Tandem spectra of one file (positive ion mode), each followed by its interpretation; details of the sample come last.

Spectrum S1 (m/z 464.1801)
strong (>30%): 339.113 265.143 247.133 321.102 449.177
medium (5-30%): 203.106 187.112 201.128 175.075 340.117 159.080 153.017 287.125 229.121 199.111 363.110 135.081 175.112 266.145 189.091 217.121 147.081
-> No confident match or formula. Eluted at 2.0 min.

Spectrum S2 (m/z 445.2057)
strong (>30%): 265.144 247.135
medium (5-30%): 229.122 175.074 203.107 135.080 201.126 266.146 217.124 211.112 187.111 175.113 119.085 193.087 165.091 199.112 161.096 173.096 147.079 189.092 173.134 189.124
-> Likely dihydrophaseic acid 4-O-glucoside, CC(C=CC1(O)C2(C)COC1(C)CC(OC1OC(CO)C(O)C(O)C1O)C2)=CC(=O)O or a close isomer (C21H32O10, [M+H]+). Likely class: Prenol lipids. Estimated probability 0.76. Eluted at 2.0 min.
Possible structures for C21H32O10 [M+H]+ (probability): dihydrophaseic acid 4-O-glucoside, CC(C=CC1(O)C2(C)COC1(C)CC(OC1OC(CO)C(O)C(O)C1O)C2)=CC(=O)O 33%; CC1C2(OC3OC(CO)C(O)C(O)C3O)CC34CC(=O)OC3(CC(O)C4C)C1(C)CO2 9%; not listed 58%
Peaks: 119.085: C9H11+; 135.080: C9H11O+; 161.096: C11H13O+; 165.091: C10H13O2+; 173.096: C12H13O+; 175.113: C12H15O+; 193.087: C11H13O3+; 199.112: C14H15O+; 203.107: C13H15O2+; 211.112: C15H15O+; 229.122: C15H17O2+; 265.144: C15H21O4+

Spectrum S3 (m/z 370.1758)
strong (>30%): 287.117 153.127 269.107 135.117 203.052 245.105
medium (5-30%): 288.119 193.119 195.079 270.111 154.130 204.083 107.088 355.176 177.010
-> Small ions: 153.127 C10H17O+, 135.117 C10H15+. Eluted at 2.9 min.

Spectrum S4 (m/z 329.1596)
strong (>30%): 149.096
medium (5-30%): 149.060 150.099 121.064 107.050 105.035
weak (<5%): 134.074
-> Tentative composition C16H25O7+. Estimated probability 0.79. Eluted at 3.1 min.
Peaks: 149.060: C9H9O2+; 149.096: C10H13O+

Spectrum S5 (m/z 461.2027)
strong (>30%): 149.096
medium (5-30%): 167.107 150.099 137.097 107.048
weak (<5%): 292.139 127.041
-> Small ions: 167.107 C10H15O2+, 149.096 C10H13O+. Eluted at 3.1 min.

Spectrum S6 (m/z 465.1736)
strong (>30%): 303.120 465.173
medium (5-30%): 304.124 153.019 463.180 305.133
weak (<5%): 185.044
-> Likely formula C21H30O10 ([M+Na]+, ion C21H30NaO10+). A better scan would help confirm this. Estimated probability 0.84. Eluted at 3.2 min.
Peaks: 153.019: C7H5O4+; 303.120: C15H20NaO5+; 465.173: precursor

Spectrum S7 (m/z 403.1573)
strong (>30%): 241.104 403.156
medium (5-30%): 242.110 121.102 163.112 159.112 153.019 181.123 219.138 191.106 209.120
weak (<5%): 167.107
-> Tentative composition C16H28NaO10+. Estimated probability 0.71. Eluted at 3.2 min.
Peaks: 121.102: C9H13+; 153.019: C7H5O4+; 163.112: C11H15O+; 167.107: C10H15O2+; 181.123: C11H17O2+; 191.106: C12H15O2+; 219.138: C14H19O2+; 241.104: C10H18NaO5+; 403.156: precursor

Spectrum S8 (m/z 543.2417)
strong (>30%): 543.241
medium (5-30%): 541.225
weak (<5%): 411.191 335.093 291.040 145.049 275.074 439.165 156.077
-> Ion formula C24H40NaO12+; adduct and structure open. Another ion of the same compound would help confirm this. Eluted at 3.3 min.

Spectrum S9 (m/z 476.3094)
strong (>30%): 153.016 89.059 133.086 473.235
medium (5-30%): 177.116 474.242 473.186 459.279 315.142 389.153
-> Tentative composition C24H43N3NaO5+. Estimated probability 0.77. Eluted at 3.6 min.
Peaks: 153.016: C5H6NaO4+

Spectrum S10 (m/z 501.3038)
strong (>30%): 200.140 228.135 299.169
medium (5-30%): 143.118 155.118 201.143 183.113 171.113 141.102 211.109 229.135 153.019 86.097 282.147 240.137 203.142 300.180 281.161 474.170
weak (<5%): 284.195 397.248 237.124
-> Tentative composition C22H41N6O7+. Estimated probability 0.55. Eluted at 3.7 min.
Possible structures for C22H40N6O7 [M+H]+ (probability): CCC(C)C(NC(=O)C(N)CC(N)=O)C(=O)NC(C)C(=O)NC(C(=O)NC(C)C(=O)O)C(C)CC (in silico) 8%; CCC(C)C(NC(=O)C(C)NC(=O)C(C)NC(=O)C(CCC(N)=O)NC(=O)C(N)C(C)C)C(=O)O 5%; not listed 87%
Peaks: 86.097: C5H12N+; 141.102: C7H13N2O+; 143.118: C7H15N2O+; 153.019: C7H5O4+; 155.118: C8H15N2O+; 171.113: C8H15N2O2+; 183.113: C9H15N2O2+; 200.140: C9H18N3O2+; 203.142: C14H19O+; 228.135: C10H18N3O3+; 237.124: C12H17N2O3+; 300.180: C15H26NO5+

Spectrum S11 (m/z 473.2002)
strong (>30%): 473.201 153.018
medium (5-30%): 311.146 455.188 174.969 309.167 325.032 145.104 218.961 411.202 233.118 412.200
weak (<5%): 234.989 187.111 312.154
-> Tentative composition C20H34NaO11+. Estimated probability 0.65. Eluted at 3.7 min.
Peaks: 153.018: C7H5O4+; 187.111: C13H15O+; 309.167: C15H26NaO5+; 311.146: C14H24NaO6+; 455.188: C20H32NaO10+; 473.201: precursor

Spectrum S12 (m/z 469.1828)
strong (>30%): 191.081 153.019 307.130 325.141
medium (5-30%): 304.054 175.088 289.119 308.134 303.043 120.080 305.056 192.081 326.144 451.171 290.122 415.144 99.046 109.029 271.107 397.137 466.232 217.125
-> Losses from the precursor: C6H10O5 to 307.130, C6H12O6 to 289.119. Small ions: 120.080 C8H10N+. Eluted at 3.8 min.

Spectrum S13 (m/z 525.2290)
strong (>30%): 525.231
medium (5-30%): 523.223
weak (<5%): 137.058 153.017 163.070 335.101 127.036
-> Ion formula C24H38NaO11+; adduct and structure open. Another ion of the same compound would help confirm this. Eluted at 3.9 min.

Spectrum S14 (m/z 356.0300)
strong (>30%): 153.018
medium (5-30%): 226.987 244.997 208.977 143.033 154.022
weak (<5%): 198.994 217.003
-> Losses from the precursor: C5H7NO3 to 226.987. Eluted at 3.9 min.

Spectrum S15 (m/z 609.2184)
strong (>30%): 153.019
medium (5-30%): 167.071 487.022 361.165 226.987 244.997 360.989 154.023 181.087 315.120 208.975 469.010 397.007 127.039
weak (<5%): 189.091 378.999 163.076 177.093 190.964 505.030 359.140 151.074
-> Likely formula C29H36O14 ([M+H]+, ion C29H37O14+). Estimated probability 0.75. Eluted at 4.2 min.
Peaks: 127.039: C6H7O3+; 153.019: C7H5O4+; 163.076: C10H11O2+; 167.071: C9H11O3+; 189.091: C12H13O2+; 361.165: C20H25O6+

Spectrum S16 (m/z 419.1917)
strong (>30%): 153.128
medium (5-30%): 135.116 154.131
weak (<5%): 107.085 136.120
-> Likely formula C19H30O10 ([M+H]+, ion C19H31O10+). Another ion of the same compound would help confirm this. Estimated probability 0.86. Eluted at 4.3 min.
Peaks: 107.085: C8H11+; 135.116: C10H15+; 153.128: C10H17O+

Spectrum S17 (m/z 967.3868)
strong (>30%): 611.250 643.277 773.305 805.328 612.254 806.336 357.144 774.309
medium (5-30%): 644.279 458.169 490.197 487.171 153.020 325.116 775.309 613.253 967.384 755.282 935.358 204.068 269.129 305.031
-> Likely formula C47H58N4O18 ([M+H]+, ion C47H59N4O18+). Estimated probability 0.83. Eluted at 4.7 min.
Possible structures for C47H58N4O18 [M+H]+ (probability): C=CC1=C(C)C(=Cc2[nH]c(C3c4[nH]c(Cc5[nH]c(C=O)c(C)c5CCOC5OC(CO)C(O)C(O)C5O)c(C)c4C(=O)C3C(=O)OC)c(CCC(=O)OC3OC(CO)C(O)C(O)C3O)c2C)NC1=O (in silico) 16%; not listed 84%
Peaks: 269.129: C16H17N2O2+; 325.116: C15H19NO7+•; 357.144: C19H21N2O5+; 490.197: C27H28N3O6+; 643.277: C35H39N4O8+; 755.282: C41H43N2O12+; 774.309: C37H48N3O15+; 935.358: C46H55N4O17+; 967.384: precursor

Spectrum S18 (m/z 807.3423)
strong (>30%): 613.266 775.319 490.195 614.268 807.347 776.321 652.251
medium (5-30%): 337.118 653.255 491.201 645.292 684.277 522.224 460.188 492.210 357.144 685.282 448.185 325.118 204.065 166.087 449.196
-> Tentatively C=CC1=C(C)C(Cc2[nH]c(C3c4[nH]c(Cc5[nH]c(C=O)c(C)c5CCOC5OC(CO)C(O)C(O)C5O)c(C)c4C(=O)C3C(=O)OC)c(CCC(=O)O)c2C)NC1=O or a related isomer (C41H50N4O13, [M+H]+). Likely class: Tetrapyrroles and derivatives. Estimated probability 0.62. Eluted at 4.7 min.
Possible structures for C41H50N4O13 [M+H]+ (probability): C=CC1=C(C)C(Cc2[nH]c(C3c4[nH]c(Cc5[nH]c(C=O)c(C)c5CCOC5OC(CO)C(O)C(O)C5O)c(C)c4C(=O)C3C(=O)OC)c(CCC(=O)O)c2C)NC1=O 62%; not listed 38%
Peaks: 166.087: C9H12NO2+; 204.065: C9H8N4O2+•; 325.118: C18H17N2O4+; 337.118: C19H17N2O4+; 357.144: C19H21N2O5+; 448.185: C25H26N3O5+; 460.188: C26H26N3O5+; 490.195: C24H30N2O9+•; 491.201: C24H31N2O9+; 492.210: C24H32N2O9+•; 522.224: C28H32N3O7+; 645.292: C35H41N4O8+; 652.251: C33H38N3O11+; 684.277: C34H42N3O12+; 685.282: C34H43N3O12+•; 775.319: C40H47N4O12+; 807.347: precursor

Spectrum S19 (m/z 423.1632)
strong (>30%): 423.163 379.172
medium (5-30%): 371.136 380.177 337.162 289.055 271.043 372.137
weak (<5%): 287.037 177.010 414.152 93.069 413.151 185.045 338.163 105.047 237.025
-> Tentative composition C19H28NaO9+. Estimated probability 0.76. Eluted at 4.9 min.
Peaks: 185.045: C8H9O5+; 271.043: C9H12NaO8+; 287.037: C9H12NaO9+; 289.055: C11H13O9+; 337.162: C16H26NaO6+; 379.172: C18H28NaO7+; 423.163: precursor

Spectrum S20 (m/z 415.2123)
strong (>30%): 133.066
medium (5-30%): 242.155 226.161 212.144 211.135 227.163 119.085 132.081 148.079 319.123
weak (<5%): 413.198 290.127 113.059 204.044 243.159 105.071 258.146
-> Tentative composition C24H31O6+. Estimated probability 0.55. Eluted at 6.7 min.
Possible structures for C24H30O6 [M+H]+ (probability): CCc1ccc(C2OC3COC(c4ccc(CC)cc4)OC3C(C(O)CO)O2)cc1 19%; not listed 81%
Peaks: 113.059: C6H9O2+; 119.085: C9H11+; 133.066: C9H9O+

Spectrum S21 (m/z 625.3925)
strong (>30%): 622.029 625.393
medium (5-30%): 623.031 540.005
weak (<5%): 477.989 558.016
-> Tentative composition C34H57O10+. This spectrum alone may not be enough to confirm it. Much of the strong signal is not assigned to this ion. Eluted at 7.3 min.

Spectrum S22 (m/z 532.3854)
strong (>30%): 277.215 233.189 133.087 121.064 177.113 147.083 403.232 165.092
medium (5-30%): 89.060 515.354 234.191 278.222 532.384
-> Ion formula C28H54NO8+; adduct and structure open. Eluted at 7.3 min.

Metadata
Source given for the study: food metagenome
Mass spectrometer: maXis
Preparation in this study: Food samples extracted and analysed by untargeted LC-MS/MS on a Bruker maXis qTOF; injection volume and dilution vary between runs.
Run details: material: Mango_raw
Title: Qemistree Food data set with inputs
Keywords: food, metabolome, Global FoodOmics
